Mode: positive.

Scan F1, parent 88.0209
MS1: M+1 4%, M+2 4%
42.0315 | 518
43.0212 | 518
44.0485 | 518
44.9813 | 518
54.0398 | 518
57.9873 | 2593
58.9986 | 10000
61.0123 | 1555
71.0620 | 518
The ion is C3H6NS+. Possibly formed in the source. Much of the strong signal is not assigned to this ion. RT 3.8 min.

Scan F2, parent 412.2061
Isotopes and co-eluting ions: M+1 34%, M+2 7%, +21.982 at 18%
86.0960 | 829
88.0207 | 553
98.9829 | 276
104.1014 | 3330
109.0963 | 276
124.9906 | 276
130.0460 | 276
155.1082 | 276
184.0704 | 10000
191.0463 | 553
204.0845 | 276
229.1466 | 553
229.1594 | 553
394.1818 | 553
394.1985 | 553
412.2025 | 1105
The ion is C17H35NO8P+. This scan alone may not settle the call. RT 3.8 min.

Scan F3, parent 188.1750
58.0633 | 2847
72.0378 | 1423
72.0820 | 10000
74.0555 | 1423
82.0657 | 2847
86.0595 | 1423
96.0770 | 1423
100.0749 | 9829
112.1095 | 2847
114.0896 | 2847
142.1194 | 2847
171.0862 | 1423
Likely N1-Acetylspermidine, CC(=O)NCCCNCCCCN or a close isomer (C9H21N3O, [M+H]+). The spectrum may be mixed. RT 3.9 min.
Peaks: 72.0820: C4H10N+; 82.0657: C5H8N+; 86.0595: C4H8NO+; 100.0749: C5H10NO+; 114.0896: C6H12NO+
Possible structures for C9H21N3O [M+H]+ (probability): N1-Acetylspermidine, CC(=O)NCCCNCCCCN, p=0.29; N8-Acetylspermidine, CC(=O)NCCCCNCCCN, p=0.03; something else, p=0.68

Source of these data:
Species: Homo sapiens
MS platform: ABI Sciex 6600 TripleTOF
Genotype: wild type
Strain: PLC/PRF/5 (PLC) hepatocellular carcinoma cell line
Material: Cultured cells
This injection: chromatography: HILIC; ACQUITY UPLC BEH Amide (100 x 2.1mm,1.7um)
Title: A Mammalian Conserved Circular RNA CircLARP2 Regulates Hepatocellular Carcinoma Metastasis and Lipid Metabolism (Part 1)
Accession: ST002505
